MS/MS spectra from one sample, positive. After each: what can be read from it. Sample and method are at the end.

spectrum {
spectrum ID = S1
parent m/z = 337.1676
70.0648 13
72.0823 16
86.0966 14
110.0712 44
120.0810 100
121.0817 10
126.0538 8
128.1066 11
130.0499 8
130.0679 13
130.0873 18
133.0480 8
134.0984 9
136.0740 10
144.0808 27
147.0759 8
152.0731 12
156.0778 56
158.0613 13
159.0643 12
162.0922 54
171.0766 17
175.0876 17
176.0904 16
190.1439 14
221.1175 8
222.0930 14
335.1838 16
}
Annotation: By mass alone: 144.0808 C10H10N+, 130.0873 C6H12NO2+, 130.0499 C5H8NO3+, 120.0810 C8H10N+, 86.0966 C5H12N+, 70.0648 C4H8N+. Often a marker: 120.0810 (phenylalanine immonium); isomers are possible. No formula scored well. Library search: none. Elutes at 1.1 min.

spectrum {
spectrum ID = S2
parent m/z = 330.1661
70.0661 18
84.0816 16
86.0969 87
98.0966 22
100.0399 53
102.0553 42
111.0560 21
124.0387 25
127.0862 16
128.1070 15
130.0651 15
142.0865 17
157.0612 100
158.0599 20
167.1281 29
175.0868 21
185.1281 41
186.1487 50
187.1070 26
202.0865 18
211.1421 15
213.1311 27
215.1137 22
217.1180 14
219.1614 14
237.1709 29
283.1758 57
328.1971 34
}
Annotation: Tentative composition C14H24N3O6+. (p = 0.53). Elutes at 1.1 min.
Peaks:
  m/z 217.1180 C9H17N2O4+
  m/z 202.0865 C12H12NO2+
  m/z 187.1070 C8H15N2O3+
  m/z 186.1487 C10H20NO2+
  m/z 185.1281 C9H17N2O2+
  m/z 175.0868 C10H11N2O+
  m/z 158.0599 C10H8NO+
  m/z 157.0612 C6H9N2O3+
  m/z 142.0865 C7H12NO2+
  m/z 130.0651 C9H8N+
  m/z 128.1070 C7H14NO+
  m/z 127.0862 C6H11N2O+
  m/z 124.0387 C6H6NO2+
  m/z 111.0560 C5H7N2O+
  m/z 102.0553 C4H8NO2+
  m/z 100.0399 C4H6NO2+
  m/z 98.0966 C6H12N+
  m/z 86.0969 C5H12N+
  m/z 84.0816 C5H10N+
  m/z 70.0661 C4H8N+

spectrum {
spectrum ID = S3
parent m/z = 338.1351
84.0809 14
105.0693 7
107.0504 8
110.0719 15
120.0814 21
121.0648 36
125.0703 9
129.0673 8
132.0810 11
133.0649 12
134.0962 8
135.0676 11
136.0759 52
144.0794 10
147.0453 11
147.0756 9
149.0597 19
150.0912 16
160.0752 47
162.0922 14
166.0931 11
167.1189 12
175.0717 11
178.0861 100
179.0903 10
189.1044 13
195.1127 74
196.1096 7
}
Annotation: Tentative composition C15H20N3O6+. (p = 0.53). Elutes at 0.7 min.
Peaks:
  m/z 196.1096 C9H14N3O2+
  m/z 195.1127 C10H15N2O2+
  m/z 178.0861 C10H12NO2+
  m/z 175.0717 C6H11N2O4+
  m/z 167.1189 C9H15N2O+
  m/z 162.0922 C10H12NO+
  m/z 160.0752 C10H10NO+
  m/z 150.0912 C9H12NO+
  m/z 149.0597 C9H9O2+
  m/z 147.0453 C9H7O2+
  m/z 136.0759 C8H10NO+
  m/z 135.0676 C8H9NO+•
  m/z 134.0962 C9H12N+
  m/z 133.0649 C9H9O+
  m/z 132.0810 C9H10N+
  m/z 129.0673 C5H9N2O2+
  m/z 125.0703 C6H9N2O+
  m/z 121.0648 C8H9O+
  m/z 120.0814 C8H10N+
  m/z 110.0719 C5H8N3+
  m/z 107.0504 C7H7O+
  m/z 105.0693 C8H9+
  m/z 84.0809 C5H10N+

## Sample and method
Organism: Homo sapiens
Mass spectrometer: maXis
Material: feces (swab extract)
Extract: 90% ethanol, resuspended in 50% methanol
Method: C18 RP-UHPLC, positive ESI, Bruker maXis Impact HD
Data set: feeding study
MassIVE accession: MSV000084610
